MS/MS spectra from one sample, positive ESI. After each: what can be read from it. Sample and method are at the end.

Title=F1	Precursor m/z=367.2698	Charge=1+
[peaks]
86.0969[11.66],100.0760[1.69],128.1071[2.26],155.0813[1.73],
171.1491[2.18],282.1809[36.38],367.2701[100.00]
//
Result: Tentative composition C19H35N4O3+. Retention time: 4.2 min.

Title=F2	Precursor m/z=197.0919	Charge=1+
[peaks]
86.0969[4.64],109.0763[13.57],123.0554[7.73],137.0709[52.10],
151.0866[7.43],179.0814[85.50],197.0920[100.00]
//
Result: Ion C9H13N2O3+, likely [M+H]+ of C9H12N2O3; structure open. Estimated probability 0.78. Retention time: 4.2 min.
Annotated peaks: 197.0920 precursor; 179.0814 C9H11N2O2+ loss of H2O; 151.0866 C8H11N2O+ loss of CH2O2; 137.0709 C7H9N2O+ loss of C2H4O2; 123.0554 C6H7N2O+ loss of C3H6O2; 109.0763 C6H9N2+ loss of C3H4O3

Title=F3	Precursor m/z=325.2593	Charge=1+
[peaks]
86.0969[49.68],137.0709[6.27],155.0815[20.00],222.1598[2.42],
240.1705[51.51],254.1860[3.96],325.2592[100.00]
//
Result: Tentative composition C17H33N4O2+. Estimated probability 0.51. Retention time: 4.2 min.
Annotated peaks: 325.2592 precursor; 240.1705 C12H22N3O2+ loss of C5H11N; 222.1598 C12H20N3O+ loss of C5H13NO; 155.0815 C7H11N2O2+ loss of C10H22N2; 137.0709 C7H9N2O+ loss of C10H24N2O; 86.0969 C5H12N+

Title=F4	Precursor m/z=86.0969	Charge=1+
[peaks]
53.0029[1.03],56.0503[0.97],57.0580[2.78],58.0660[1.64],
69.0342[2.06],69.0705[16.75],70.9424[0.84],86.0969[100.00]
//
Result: Precursor loses NH3 to 69.0705. By mass alone: 69.0705 C5H9+. Retention time: 4.2 min.

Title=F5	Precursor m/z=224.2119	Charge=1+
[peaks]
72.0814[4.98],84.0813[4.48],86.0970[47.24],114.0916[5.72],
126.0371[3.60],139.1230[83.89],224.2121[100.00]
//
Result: Ion C13H26N3+, likely [M+H]+ of C13H25N3; structure open. Estimated probability 0.81. Retention time: 4.3 min.
Annotated peaks: 224.2121 precursor; 139.1230 C8H15N2+ loss of C5H11N; 86.0970 C5H12N+ loss of C8H14N2; 84.0813 C5H10N+ loss of C8H16N2; 72.0814 C4H10N+ loss of C9H16N2

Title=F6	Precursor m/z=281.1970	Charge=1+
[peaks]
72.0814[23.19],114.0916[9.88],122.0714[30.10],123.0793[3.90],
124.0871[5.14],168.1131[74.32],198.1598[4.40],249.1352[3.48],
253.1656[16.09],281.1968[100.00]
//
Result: Precursor loses C2H4 to 253.1656. Ranked ion formulas (unconfirmed): C14H25N4O2+, score 0.53. Top candidate: [M+H]+ of C14H24N4O2. Under C14H25N4O2+: assigned ions: 198.1598 C10H20N3O+, 168.1131 C8H14N3O+, 124.0871 C6H10N3+, 122.0714 C6H8N3+, 114.0916 C6H12NO+, 72.0814 C4H10N+. Retention time: 4.3 min.

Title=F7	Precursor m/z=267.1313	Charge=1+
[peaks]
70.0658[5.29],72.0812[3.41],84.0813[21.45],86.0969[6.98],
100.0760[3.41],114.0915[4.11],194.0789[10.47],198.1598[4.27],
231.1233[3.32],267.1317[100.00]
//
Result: Tentative composition C11H20N2NaO4+. Estimated probability 0.82. Retention time: 4.3 min.
Annotated peaks: 267.1317 precursor; 194.0789 C8H13NNaO3+ loss of C3H7NO; 114.0915 C6H12NO+ loss of C5H8NNaO3; 100.0760 C5H10NO+ loss of C6H10NNaO3; 86.0969 C5H12N+ loss of C6H8NNaO4; 84.0813 C5H10N+ loss of C6H10NNaO4; 72.0812 C4H10N+ loss of C7H10NNaO4; 70.0658 C4H8N+ loss of C7H12NNaO4

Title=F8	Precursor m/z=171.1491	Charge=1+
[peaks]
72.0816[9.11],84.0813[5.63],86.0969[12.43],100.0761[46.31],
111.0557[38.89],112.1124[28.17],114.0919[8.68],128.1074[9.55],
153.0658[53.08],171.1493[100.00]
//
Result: Ion C9H19N2O+, likely [M+H]+ of C9H18N2O; structure open. Estimated probability 0.83. Retention time: 4.3 min.
Annotated peaks: 171.1493 precursor; 128.1074 C7H14NO+ loss of C2H5N; 114.0919 C6H12NO+ loss of C3H7N; 112.1124 C7H14N+ loss of C2H5NO; 100.0761 C5H10NO+ loss of C4H9N; 86.0969 C5H12N+ loss of C4H7NO; 84.0813 C5H10N+ loss of C4H9NO; 72.0816 C4H10N+ loss of C5H9NO

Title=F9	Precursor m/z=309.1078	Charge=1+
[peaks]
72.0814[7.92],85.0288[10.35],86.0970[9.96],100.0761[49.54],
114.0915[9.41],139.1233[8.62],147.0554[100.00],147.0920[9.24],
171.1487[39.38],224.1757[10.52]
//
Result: Tentatively 2-(hydroxymethyl)-6-phthalazin-1-yloxyoxane-3,4,5-triol, OCC1OC(Oc2nncc3ccccc23)C(O)C(O)C1O or a related isomer (C14H16N2O6, [M+H]+). Estimated probability 0.51. Retention time: 4.3 min.
Candidates for C14H16N2O6 [M+H]+, with the chance of each: 2-(hydroxymethyl)-6-phthalazin-1-yloxyoxane-3,4,5-triol, OCC1OC(Oc2nncc3ccccc23)C(O)C(O)C1O (0.34); not listed (0.66)
Annotated peaks: 147.0920 C9H11N2+ loss of C5H6O6; 147.0554 C8H7N2O+ loss of C6H10O5; 114.0915 C6H12NO+ loss of C8H5NO5; 100.0761 C5H10NO+; 86.0970 C5H12N+; 85.0288 C4H5O2+; 72.0814 C4H10N+

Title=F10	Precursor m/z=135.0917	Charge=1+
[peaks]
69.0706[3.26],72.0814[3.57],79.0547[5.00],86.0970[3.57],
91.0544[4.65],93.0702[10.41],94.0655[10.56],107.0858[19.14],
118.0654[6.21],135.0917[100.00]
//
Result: Ion formula C8H11N2+; adduct and structure open. Estimated probability 0.98. Retention time: 4.3 min.
Annotated peaks: 135.0917 precursor; 118.0654 C8H8N+ loss of NH3; 94.0655 C6H8N+ loss of C2H3N; 93.0702 C7H9+ loss of CH2N2; 91.0544 C7H7+ loss of CH4N2; 79.0547 C6H7+ loss of C2H4N2; 69.0706 C5H9+ loss of C3H2N2

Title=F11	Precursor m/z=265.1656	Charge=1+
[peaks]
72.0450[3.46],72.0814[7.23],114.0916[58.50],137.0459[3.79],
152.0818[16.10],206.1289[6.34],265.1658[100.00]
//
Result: Tentative composition C13H21N4O2+. Estimated probability 0.58. Retention time: 4.3 min.
Annotated peaks: 265.1658 precursor; 206.1289 C11H16N3O+ loss of C2H5NO; 152.0818 C7H10N3O+ loss of C6H11NO; 137.0459 C5H5N4O+ loss of C8H16O; 114.0916 C6H12NO+ loss of C7H9N3O; 72.0814 C4H10N+ loss of C9H11N3O2; 72.0450 C3H6NO+ loss of C10H15N3O

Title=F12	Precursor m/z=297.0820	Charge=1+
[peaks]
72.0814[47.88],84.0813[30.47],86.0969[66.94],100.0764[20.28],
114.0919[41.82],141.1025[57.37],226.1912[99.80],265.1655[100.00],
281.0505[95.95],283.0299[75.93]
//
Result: By mass alone: 100.0764 C5H10NO+, 86.0969 C5H12N+, 84.0813 C5H10N+, 72.0814 C4H10N+. Retention time: 4.3 min.

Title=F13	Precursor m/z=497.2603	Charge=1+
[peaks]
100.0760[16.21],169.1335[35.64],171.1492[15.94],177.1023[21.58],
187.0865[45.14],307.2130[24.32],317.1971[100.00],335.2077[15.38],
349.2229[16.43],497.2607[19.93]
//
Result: Tentative composition C23H37N4O8+. Estimated probability 0.51. Retention time: 4.3 min.
Annotated peaks: 497.2607 precursor; 349.2229 C17H33O7+ loss of C6H4N4O; 187.0865 C11H11N2O+; 177.1023 C10H13N2O+; 171.1492 C9H19N2O+; 169.1335 C9H17N2O+; 100.0760 C5H10NO+

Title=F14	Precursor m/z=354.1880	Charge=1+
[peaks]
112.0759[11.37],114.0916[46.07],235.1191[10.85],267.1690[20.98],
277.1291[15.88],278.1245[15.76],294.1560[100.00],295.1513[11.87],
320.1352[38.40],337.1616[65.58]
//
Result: Precursor loses NH3 to 337.1616. Ranked ion formulas (unconfirmed): C14H32N3O3S2+, score 0.87. Top candidate: [M+H]+ of C14H31N3O3S2. Under C14H32N3O3S2+: fragments: 337.1616 C14H29N2O3S2+, 295.1513 C12H27N2O2S2+, 294.1560 C13H28NO2S2+, 278.1245 C12H24NO2S2+, 277.1291 C13H25O2S2+, 235.1191 C11H23OS2+, 114.0916 C6H12NO+, 112.0759 C6H10NO+. Retention time: 4.3 min.

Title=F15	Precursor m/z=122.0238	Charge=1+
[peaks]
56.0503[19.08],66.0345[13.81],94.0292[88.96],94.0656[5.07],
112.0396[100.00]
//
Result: Ion formula C6H4NO2+; adduct and structure open. Possibly formed in the source. Much of the strong signal is not assigned to this ion. Retention time: 4.4 min.

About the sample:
Sample origin: Caenorhabditis elegans
Acquired on: Q Exactive HF
Preparation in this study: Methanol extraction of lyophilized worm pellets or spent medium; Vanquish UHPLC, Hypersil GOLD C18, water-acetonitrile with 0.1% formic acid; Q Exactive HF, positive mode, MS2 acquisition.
Material: spent medium (exo-metabolome)
Genotype: wild type (N2)
Method: MS2 acquisition: top5
Dataset: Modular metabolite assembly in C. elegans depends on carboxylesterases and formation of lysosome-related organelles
